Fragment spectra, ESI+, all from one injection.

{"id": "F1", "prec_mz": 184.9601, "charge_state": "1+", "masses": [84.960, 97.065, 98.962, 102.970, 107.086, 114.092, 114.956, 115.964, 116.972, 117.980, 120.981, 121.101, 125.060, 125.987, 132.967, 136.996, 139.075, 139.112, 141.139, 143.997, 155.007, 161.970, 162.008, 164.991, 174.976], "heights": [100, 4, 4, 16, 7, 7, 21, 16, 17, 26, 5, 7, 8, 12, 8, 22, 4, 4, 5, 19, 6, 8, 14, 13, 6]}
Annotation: Likely inorganic or metal-containing ion. Retention 0.6 min.

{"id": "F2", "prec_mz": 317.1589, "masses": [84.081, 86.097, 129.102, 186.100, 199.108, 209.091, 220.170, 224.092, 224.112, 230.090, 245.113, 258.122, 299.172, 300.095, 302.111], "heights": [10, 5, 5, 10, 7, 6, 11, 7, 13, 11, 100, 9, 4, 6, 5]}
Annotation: Fragments with one fitting formula: 129.102 C6H13N2O+, 84.081 C5H10N+. Retention 0.7 min.

{"id": "F3", "prec_mz": 272.1342, "charge_state": "1+", "masses": [75.044, 84.081, 85.029, 86.097, 91.039, 93.055, 96.081, 97.029, 99.044, 115.039, 127.039, 129.102, 145.050, 148.076, 163.060, 166.086, 180.102, 194.117, 198.113, 212.127, 213.124, 214.144, 236.112, 236.165, 240.124, 254.140, 254.175, 255.109], "heights": [41, 16, 92, 19, 75, 100, 12, 54, 5, 5, 47, 6, 66, 6, 54, 5, 8, 6, 10, 13, 6, 15, 5, 20, 6, 10, 38, 10], "ann": ["C3H7O2+", "", "C4H5O2+", "", "C3H7O3+", "C3H9O3+", "", "C5H5O2+", "C5H7O2+", "C5H7O3+", "C6H7O3+", "", "C6H9O4+", "", "C6H11O5+", "", "", "", "", "", "", "", "", "", "", "", "", ""]}
Annotation: [M+NH4]+ of C9H18O8; a weak lead is 2-(alpha-galactosyl)glycerol, OCC(CO)OC1OC(CO)C(O)C(O)C1O or something close to it. Class: Glycerolipids. Retention 0.7 min.
Candidates for C9H18O8 [M+NH4]+, with the chance of each: 2-(alpha-galactosyl)glycerol, OCC(CO)OC1OC(CO)C(O)C(O)C1O: 0.57; OCC(O)COC1OC(CO)C(O)C(O)C1O: 0.19; other: 0.24

{"id": "F4", "prec_mz": 341.0517, "charge_state": "1+", "masses": [115.037, 149.021, 164.921, 212.983, 230.994, 249.004, 323.124, 324.106, 341.051], "heights": [100, 12, 6, 7, 23, 21, 5, 5, 32], "ann": ["C3H8NaO3+", "", "", "", "", "C6H10NaO7S+ loss of C3H8O3", "", "", "C9H18NaO10S+ precursor"]}
Annotation: [M+Na]+ of C9H18O10S; a weak lead is O=S(=O)(O)CC1OC(OCC(O)CO)C(O)C(O)C1O or something close to it. Class: Glycerolipids. Retention 0.7 min.
Candidates for C9H18O10S [M+Na]+, with the chance of each: O=S(=O)(O)CC1OC(OCC(O)CO)C(O)C(O)C1O: 0.69; O=S(=O)(O)CC1OC(OC(CO)CO)C(O)C(O)C1O: 0.13; other: 0.18

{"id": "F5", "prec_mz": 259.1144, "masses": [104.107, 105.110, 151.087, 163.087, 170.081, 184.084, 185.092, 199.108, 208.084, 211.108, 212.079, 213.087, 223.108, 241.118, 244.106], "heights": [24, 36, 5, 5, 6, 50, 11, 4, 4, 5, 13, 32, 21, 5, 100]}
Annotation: Not annotated. Retention 0.8 min.

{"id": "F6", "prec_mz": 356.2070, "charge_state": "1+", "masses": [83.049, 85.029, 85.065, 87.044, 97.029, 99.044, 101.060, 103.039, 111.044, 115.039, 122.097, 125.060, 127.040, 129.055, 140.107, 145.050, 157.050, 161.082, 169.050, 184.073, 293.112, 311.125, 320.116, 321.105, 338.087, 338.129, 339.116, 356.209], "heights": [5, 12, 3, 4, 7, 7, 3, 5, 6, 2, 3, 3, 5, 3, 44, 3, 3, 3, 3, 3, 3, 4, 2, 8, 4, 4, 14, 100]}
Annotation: Fragments with one fitting formula: 169.050 C8H9O4+, 140.107 C8H14NO+, 129.055 C6H9O3+, 127.040 C6H7O3+, 125.060 C7H9O2+, 122.097 C8H12N+, 115.039 C5H7O3+, 111.044 C6H7O2+, 103.039 C4H7O3+, 101.060 C5H9O2+, 99.044 C5H7O2+, 97.029 C5H5O2+, 87.044 C4H7O2+, 85.065 C5H9O+, 85.029 C4H5O2+, 83.049 C5H7O+. Retention 1.5 min.

{"id": "F7", "prec_mz": 414.1976, "masses": [75.044, 83.049, 111.044, 115.076, 129.055, 141.055, 143.070, 155.034, 161.081, 169.050, 201.076, 217.107, 273.112, 287.092, 287.128, 305.103, 315.123, 333.097, 333.134, 343.118, 351.108, 351.145, 361.091, 361.129, 379.102, 379.140, 397.113, 397.152], "heights": [34, 15, 46, 13, 13, 31, 27, 24, 17, 65, 69, 100, 14, 12, 17, 12, 22, 22, 24, 16, 19, 13, 21, 44, 40, 49, 20, 27], "ann": ["C3H7O2+", "C5H7O+", "C6H7O2+", "C6H11O2+", "C6H9O3+", "C7H9O3+", "C7H11O3+", "C7H7O4+", "C7H13O4+", "C8H9O4+", "C9H13O5+", "C10H17O5+", "", "", "", "", "", "", "", "", "", "", "", "", "", "", "", ""]}
Annotation: Likely formula C16H28O11 ([M+NH4]+, ion C16H32NO11+). Retention 3.3 min.

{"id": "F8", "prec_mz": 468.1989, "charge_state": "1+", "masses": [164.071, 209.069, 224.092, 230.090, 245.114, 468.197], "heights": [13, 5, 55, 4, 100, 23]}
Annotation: Ranked ion formulas (unconfirmed): C21H30N3O9+, score 0.12. Retention 3.5 min.

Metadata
Source given for the study: Ocean Environmental Samples
Mass spectrometer: Q Exactive
Study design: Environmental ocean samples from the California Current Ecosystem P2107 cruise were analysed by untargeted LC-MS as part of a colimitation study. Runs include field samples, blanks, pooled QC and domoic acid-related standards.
Method: Q Exactive
Dataset: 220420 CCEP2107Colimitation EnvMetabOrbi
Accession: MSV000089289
